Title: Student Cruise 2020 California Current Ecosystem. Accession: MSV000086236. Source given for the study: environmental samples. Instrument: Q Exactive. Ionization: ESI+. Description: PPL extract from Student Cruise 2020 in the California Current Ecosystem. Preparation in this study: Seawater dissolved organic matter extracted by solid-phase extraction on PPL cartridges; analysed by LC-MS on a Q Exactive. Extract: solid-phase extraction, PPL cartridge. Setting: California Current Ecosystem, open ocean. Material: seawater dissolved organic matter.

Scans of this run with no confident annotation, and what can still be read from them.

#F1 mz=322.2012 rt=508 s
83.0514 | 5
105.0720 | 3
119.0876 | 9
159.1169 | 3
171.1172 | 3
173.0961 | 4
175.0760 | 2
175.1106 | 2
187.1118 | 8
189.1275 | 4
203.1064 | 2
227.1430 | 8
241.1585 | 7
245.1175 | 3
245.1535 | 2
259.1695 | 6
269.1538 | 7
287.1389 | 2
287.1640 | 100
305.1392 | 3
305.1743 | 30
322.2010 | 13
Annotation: Ion C18H28NO4+, likely [M+NH4]+ of C18H24O4; structure open.

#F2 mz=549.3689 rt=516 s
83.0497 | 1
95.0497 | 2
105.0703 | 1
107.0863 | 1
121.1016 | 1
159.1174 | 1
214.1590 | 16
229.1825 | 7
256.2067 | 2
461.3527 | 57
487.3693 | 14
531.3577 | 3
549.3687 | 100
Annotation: Ranked ion formulas (unconfirmed): C34H49N2O4+ (score 0.82, explains 90%). Assuming C34H49N2O4+: assigned ions: 487.3693 C33H47N2O+, 461.3527 C31H45N2O+, 256.2067 C18H26N+, 214.1590 C15H20N+.

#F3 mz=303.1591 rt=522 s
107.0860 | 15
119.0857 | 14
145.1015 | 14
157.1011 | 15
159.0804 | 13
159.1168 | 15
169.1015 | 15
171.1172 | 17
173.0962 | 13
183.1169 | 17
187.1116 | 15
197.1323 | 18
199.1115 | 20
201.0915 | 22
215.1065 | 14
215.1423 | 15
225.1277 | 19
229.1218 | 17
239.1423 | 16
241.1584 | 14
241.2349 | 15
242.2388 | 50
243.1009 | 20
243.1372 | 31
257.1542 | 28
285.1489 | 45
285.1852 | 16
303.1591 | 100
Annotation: The ion is C18H23O4+.
Fragment ions: 303.1591 precursor | 285.1489 C18H21O3+ | 257.1542 C17H21O2+ | 241.1584 C17H21O+ | 225.1277 C16H17O+ | 215.1065 C14H15O2+ | 201.0915 C13H13O2+ | 199.1115 C14H15O+ | 197.1323 C15H17+ | 187.1116 C13H15O+ | 183.1169 C14H15+ | 173.0962 C12H13O+ | 171.1172 C13H15+ | 169.1015 C13H13+ | 159.1168 C12H15+ | 159.0804 C11H11O+ | 157.1011 C12H13+ | 145.1015 C11H13+ | 119.0857 C9H11+ | 107.0860 C8H11+

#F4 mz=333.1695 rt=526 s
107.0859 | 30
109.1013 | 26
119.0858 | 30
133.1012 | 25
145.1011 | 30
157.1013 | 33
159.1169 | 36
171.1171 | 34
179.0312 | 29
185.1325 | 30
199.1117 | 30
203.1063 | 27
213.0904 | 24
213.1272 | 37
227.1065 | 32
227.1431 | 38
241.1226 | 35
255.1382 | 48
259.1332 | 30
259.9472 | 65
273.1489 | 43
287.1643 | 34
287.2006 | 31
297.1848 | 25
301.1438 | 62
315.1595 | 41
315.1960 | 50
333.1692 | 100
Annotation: The ion is C19H25O5+.
Fragment ions: 333.1692 precursor | 315.1595 C19H23O4+ | 301.1438 C18H21O4+ | 287.1643 C18H23O3+ | 273.1489 C17H21O3+ | 259.1332 C16H19O3+ | 255.1382 C17H19O2+ | 241.1226 C16H17O2+ | 227.1431 C16H19O+ | 227.1065 C15H15O2+ | 213.1272 C15H17O+ | 203.1063 C13H15O2+ | 199.1117 C14H15O+ | 185.1325 C14H17+ | 171.1171 C13H15+ | 159.1169 C12H15+ | 157.1013 C12H13+ | 145.1011 C11H13+ | 133.1012 C10H13+ | 119.0858 C9H11+ | 109.1013 C8H13+ | 107.0859 C8H11+

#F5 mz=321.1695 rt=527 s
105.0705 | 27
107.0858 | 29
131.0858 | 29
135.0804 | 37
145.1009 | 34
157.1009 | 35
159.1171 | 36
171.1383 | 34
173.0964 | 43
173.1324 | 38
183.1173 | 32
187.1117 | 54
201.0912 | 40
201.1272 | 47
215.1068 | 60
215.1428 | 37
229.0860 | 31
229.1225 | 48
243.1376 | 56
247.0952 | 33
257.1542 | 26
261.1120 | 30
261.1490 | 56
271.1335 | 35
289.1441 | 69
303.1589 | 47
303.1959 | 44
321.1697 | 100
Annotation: Ion C18H25O5+, likely [M+H]+ of C18H24O5; structure open.
Fragment ions: 321.1697 precursor | 289.1441 C17H21O4+ | 271.1335 C17H19O3+ | 261.1490 C16H21O3+ | 261.1120 C15H17O4+ | 257.1542 C17H21O2+ | 229.1225 C15H17O2+ | 215.1428 C15H19O+ | 215.1068 C14H15O2+ | 201.1272 C14H17O+ | 201.0912 C13H13O2+ | 187.1117 C13H15O+ | 183.1173 C14H15+ | 173.1324 C13H17+ | 173.0964 C12H13O+ | 171.1383 C10H19O2+ | 159.1171 C12H15+ | 157.1009 C12H13+ | 145.1009 C11H13+ | 135.0804 C9H11O+ | 131.0858 C10H11+ | 107.0858 C8H11+ | 105.0705 C8H9+

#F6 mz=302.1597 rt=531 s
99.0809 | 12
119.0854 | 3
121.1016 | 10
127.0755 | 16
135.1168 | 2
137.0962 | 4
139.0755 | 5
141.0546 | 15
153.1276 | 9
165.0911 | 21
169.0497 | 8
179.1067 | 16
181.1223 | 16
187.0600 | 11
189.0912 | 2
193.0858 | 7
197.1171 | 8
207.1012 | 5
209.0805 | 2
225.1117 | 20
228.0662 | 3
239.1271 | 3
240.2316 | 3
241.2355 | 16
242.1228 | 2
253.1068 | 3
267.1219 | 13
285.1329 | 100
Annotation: Ion C14H24NO6+, likely [M+NH4]+ of C14H20O6; structure open.

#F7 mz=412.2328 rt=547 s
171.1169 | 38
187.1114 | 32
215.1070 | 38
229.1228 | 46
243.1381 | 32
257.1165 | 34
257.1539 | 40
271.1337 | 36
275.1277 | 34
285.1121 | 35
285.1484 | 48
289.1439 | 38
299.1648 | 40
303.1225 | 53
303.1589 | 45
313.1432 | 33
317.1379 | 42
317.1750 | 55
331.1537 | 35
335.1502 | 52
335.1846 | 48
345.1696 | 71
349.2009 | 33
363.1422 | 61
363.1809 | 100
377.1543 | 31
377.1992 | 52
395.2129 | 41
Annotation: Ion C21H34NO7+, likely [M+NH4]+ of C21H30O7; structure open.

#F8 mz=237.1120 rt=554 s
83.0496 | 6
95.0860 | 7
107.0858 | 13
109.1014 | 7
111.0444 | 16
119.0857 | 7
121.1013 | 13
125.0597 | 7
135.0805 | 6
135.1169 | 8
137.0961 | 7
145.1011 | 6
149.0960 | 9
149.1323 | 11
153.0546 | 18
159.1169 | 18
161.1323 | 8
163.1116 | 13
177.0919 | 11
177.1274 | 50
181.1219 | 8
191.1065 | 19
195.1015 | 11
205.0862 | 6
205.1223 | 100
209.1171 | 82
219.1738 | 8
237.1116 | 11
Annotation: The ion is C13H17O4+.
Fragment ions: 237.1116 precursor | 209.1171 C12H17O3+ | 205.0862 C12H13O3+ | 195.1015 C11H15O3+ | 191.1065 C12H15O2+ | 181.1219 C11H17O2+ | 177.0919 C11H13O2+ | 163.1116 C11H15O+ | 159.1169 C12H15+ | 153.0546 C8H9O3+ | 149.1323 C11H17+ | 149.0960 C10H13O+ | 145.1011 C11H13+ | 137.0961 C9H13O+ | 135.1169 C10H15+ | 135.0805 C9H11O+ | 125.0597 C7H9O2+ | 121.1013 C9H13+ | 119.0857 C9H11+ | 111.0444 C6H7O2+ | 109.1014 C8H13+ | 107.0858 C8H11+ | 95.0860 C7H11+ | 83.0496 C5H7O+

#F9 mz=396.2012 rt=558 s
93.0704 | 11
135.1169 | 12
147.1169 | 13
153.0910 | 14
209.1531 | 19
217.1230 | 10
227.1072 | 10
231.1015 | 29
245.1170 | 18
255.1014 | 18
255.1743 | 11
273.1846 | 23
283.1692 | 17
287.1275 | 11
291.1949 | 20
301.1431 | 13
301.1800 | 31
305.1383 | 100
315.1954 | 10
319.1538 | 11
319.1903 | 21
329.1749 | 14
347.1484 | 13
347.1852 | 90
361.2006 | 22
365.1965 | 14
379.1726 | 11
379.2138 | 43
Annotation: Ion C20H30NO7+, likely [M+NH4]+ of C20H26O7; structure open.

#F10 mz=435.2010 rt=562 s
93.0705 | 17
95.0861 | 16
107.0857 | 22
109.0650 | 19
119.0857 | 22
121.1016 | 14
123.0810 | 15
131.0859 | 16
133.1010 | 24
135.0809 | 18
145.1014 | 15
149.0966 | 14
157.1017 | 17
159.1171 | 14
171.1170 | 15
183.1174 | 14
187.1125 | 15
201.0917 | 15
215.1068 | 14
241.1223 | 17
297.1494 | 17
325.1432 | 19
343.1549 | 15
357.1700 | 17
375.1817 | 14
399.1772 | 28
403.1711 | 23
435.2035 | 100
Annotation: Ion C23H31O8+, likely [M+H]+ of C23H30O8; structure open. A better scan would help confirm this.
Fragment ions: 435.2035 precursor | 375.1817 C21H27O6+ | 357.1700 C21H25O5+ | 343.1549 C20H23O5+ | 297.1494 C19H21O3+ | 241.1223 C16H17O2+ | 215.1068 C14H15O2+ | 201.0917 C13H13O2+ | 187.1125 C13H15O+ | 183.1174 C14H15+ | 171.1170 C13H15+ | 159.1171 C12H15+ | 157.1017 C12H13+ | 149.0966 C10H13O+ | 145.1014 C11H13+ | 135.0809 C9H11O+ | 133.1010 C10H13+ | 131.0859 C10H11+ | 123.0810 C8H11O+ | 121.1016 C9H13+ | 119.0857 C9H11+ | 109.0650 C7H9O+ | 107.0857 C8H11+ | 95.0861 C7H11+ | 93.0705 C7H9+

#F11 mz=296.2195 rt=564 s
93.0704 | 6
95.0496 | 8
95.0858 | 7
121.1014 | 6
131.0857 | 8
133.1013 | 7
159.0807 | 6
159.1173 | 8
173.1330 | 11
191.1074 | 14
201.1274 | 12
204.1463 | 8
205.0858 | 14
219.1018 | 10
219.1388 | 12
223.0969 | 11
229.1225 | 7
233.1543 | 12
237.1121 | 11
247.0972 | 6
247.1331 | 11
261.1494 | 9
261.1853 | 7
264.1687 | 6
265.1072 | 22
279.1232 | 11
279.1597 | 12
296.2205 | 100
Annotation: By mass alone: 95.0858 C7H11+, 95.0496 C6H7O+, 93.0704 C7H9+.

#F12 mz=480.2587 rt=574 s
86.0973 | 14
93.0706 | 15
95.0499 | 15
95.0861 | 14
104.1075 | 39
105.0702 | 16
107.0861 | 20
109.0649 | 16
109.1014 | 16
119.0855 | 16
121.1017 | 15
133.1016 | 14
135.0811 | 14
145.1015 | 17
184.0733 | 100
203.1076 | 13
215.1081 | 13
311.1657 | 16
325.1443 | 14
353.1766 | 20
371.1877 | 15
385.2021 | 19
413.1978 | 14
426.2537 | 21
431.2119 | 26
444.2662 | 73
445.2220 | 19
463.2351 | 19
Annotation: Neutral losses: H2O + NH3 to 445.2220. By mass alone: 145.1015 C11H13+, 135.0811 C9H11O+, 133.1016 C10H13+, 121.1017 C9H13+, 119.0855 C9H11+, 109.1014 C8H13+, 109.0649 C7H9O+, 107.0861 C8H11+, 105.0702 C8H9+, 104.1075 C5H14NO+, 95.0861 C7H11+, 95.0499 C6H7O+, 93.0706 C7H9+. Commonly read as 104.1075 (choline), though other structures fit.

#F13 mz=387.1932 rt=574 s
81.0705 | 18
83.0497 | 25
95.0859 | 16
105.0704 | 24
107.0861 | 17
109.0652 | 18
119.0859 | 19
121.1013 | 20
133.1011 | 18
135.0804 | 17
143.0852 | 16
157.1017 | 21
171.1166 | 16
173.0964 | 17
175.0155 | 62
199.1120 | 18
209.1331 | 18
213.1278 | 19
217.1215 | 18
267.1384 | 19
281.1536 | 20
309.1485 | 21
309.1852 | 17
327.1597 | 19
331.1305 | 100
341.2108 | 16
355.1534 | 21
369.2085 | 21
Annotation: Best ion formula, uncertain: C21H32KO4+.
Fragment ions: 213.1278 C15H17O+ | 209.1331 C16H17+ | 199.1120 C14H15O+ | 175.0155 C8H8KO2+ | 173.0964 C12H13O+ | 171.1166 C13H15+ | 157.1017 C12H13+ | 143.0852 C11H11+ | 135.0804 C9H11O+ | 133.1011 C10H13+ | 121.1013 C9H13+ | 119.0859 C9H11+ | 109.0652 C7H9O+ | 107.0861 C8H11+ | 105.0704 C8H9+ | 95.0859 C7H11+ | 83.0497 C5H7O+ | 81.0705 C6H9+

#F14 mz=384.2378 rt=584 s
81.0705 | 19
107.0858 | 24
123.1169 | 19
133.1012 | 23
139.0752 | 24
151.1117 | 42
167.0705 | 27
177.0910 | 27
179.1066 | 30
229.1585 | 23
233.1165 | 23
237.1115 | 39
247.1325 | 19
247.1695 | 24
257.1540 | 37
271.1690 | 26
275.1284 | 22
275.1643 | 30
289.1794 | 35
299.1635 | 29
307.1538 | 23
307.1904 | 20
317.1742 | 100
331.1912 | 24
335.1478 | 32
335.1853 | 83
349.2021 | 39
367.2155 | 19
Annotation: Ion C20H34NO6+, likely [M+NH4]+ of C20H30O6; structure open.
Fragment ions: 349.2021 C20H29O5+ | 335.1853 C19H27O5+ | 331.1912 C20H27O4+ | 307.1904 C18H27O4+ | 275.1643 C17H23O3+ | 257.1540 C17H21O2+ | 247.1695 C16H23O2+ | 179.1066 C11H15O2+ | 177.0910 C11H13O2+ | 167.0705 C9H11O3+ | 151.1117 C10H15O+ | 139.0752 C8H11O2+ | 133.1012 C10H13+ | 123.1169 C9H15+ | 107.0858 C8H11+ | 81.0705 C6H9+

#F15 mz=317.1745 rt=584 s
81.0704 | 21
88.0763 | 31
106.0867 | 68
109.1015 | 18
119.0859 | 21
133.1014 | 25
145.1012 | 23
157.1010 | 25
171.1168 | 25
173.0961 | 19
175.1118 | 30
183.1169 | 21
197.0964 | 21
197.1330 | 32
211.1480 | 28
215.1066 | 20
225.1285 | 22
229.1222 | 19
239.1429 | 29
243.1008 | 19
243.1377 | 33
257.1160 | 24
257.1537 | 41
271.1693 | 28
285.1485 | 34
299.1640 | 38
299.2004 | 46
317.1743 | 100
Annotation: The ion is C19H25O4+.
Fragment ions: 317.1743 precursor | 285.1485 C18H21O3+ | 271.1693 C18H23O2+ | 257.1537 C17H21O2+ | 243.1377 C16H19O2+ | 239.1429 C17H19O+ | 229.1222 C15H17O2+ | 225.1285 C16H17O+ | 215.1066 C14H15O2+ | 211.1480 C16H19+ | 197.1330 C15H17+ | 197.0964 C14H13O+ | 183.1169 C14H15+ | 175.1118 C12H15O+ | 173.0961 C12H13O+ | 171.1168 C13H15+ | 157.1010 C12H13+ | 145.1012 C11H13+ | 133.1014 C10H13+ | 119.0859 C9H11+ | 109.1015 C8H13+ | 81.0704 C6H9+

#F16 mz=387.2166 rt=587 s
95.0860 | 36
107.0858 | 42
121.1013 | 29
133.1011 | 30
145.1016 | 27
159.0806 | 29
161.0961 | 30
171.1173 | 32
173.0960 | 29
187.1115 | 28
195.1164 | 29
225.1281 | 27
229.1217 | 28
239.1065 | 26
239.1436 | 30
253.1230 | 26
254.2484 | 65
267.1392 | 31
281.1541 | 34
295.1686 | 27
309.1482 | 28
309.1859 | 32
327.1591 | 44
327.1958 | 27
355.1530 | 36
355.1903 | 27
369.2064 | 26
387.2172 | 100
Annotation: The ion is C23H31O5+.
Fragment ions: 387.2172 precursor | 369.2064 C23H29O4+ | 355.1903 C22H27O4+ | 327.1958 C21H27O3+ | 327.1591 C20H23O4+ | 309.1859 C21H25O2+ | 281.1541 C19H21O2+ | 267.1392 C18H19O2+ | 253.1230 C17H17O2+ | 239.1436 C17H19O+ | 239.1065 C16H15O2+ | 225.1281 C16H17O+ | 187.1115 C13H15O+ | 173.0960 C12H13O+ | 171.1173 C13H15+ | 161.0961 C11H13O+ | 159.0806 C11H11O+ | 145.1016 C11H13+ | 133.1011 C10H13+ | 121.1013 C9H13+ | 107.0858 C8H11+ | 95.0860 C7H11+

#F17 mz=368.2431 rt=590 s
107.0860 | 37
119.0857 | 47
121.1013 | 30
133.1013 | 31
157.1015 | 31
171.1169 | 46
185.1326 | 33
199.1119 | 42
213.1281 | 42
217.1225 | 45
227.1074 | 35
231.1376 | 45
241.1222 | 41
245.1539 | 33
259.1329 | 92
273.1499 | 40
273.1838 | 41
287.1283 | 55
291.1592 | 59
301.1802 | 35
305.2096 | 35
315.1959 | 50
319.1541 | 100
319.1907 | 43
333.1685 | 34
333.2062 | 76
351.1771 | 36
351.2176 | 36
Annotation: Ion C20H34NO5+, likely [M+NH4]+ of C20H30O5; structure open.
Fragment ions: 351.2176 C20H31O5+ | 333.2062 C20H29O4+ | 319.1907 C19H27O4+ | 315.1959 C20H27O3+ | 301.1802 C19H25O3+ | 291.1592 C17H23O4+ | 273.1499 C17H21O3+ | 199.1119 C14H15O+ | 185.1326 C14H17+ | 171.1169 C13H15+ | 157.1015 C12H13+ | 133.1013 C10H13+ | 121.1013 C9H13+ | 119.0857 C9H11+ | 107.0860 C8H11+

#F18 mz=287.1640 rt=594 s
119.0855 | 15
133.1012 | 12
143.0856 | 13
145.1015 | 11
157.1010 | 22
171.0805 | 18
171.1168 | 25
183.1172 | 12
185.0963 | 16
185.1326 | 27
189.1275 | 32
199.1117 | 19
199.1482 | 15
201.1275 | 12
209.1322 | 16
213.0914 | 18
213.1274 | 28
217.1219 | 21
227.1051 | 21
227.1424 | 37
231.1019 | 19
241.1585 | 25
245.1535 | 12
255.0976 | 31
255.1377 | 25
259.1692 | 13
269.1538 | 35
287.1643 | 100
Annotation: The ion is C18H23O3+.
Fragment ions: 287.1643 precursor | 269.1538 C18H21O2+ | 259.1692 C17H23O2+ | 245.1535 C16H21O2+ | 241.1585 C17H21O+ | 231.1019 C14H15O3+ | 217.1219 C14H17O2+ | 213.1274 C15H17O+ | 213.0914 C14H13O2+ | 209.1322 C16H17+ | 201.1275 C14H17O+ | 199.1482 C15H19+ | 199.1117 C14H15O+ | 189.1275 C13H17O+ | 185.1326 C14H17+ | 185.0963 C13H13O+ | 183.1172 C14H15+ | 171.1168 C13H15+ | 171.0805 C12H11O+ | 157.1010 C12H13+ | 145.1015 C11H13+ | 143.0856 C11H11+ | 133.1012 C10H13+ | 119.0855 C9H11+

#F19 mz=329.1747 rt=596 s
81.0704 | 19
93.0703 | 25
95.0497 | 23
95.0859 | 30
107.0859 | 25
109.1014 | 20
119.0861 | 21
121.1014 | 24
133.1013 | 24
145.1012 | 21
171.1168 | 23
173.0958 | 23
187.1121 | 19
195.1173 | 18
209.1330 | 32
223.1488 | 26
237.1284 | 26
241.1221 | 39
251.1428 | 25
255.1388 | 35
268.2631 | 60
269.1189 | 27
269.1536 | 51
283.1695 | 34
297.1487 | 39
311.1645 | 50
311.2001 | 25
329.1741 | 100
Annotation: The ion is C20H25O4+.
Fragment ions: 329.1741 precursor | 311.1645 C20H23O3+ | 297.1487 C19H21O3+ | 283.1695 C19H23O2+ | 269.1536 C18H21O2+ | 269.1189 C17H17O3+ | 255.1388 C17H19O2+ | 251.1428 C18H19O+ | 241.1221 C16H17O2+ | 237.1284 C17H17O+ | 223.1488 C17H19+ | 209.1330 C16H17+ | 195.1173 C15H15+ | 187.1121 C13H15O+ | 173.0958 C12H13O+ | 171.1168 C13H15+ | 145.1012 C11H13+ | 133.1013 C10H13+ | 121.1014 C9H13+ | 119.0861 C9H11+ | 109.1014 C8H13+ | 107.0859 C8H11+ | 95.0859 C7H11+ | 95.0497 C6H7O+ | 93.0703 C7H9+ | 81.0704 C6H9+
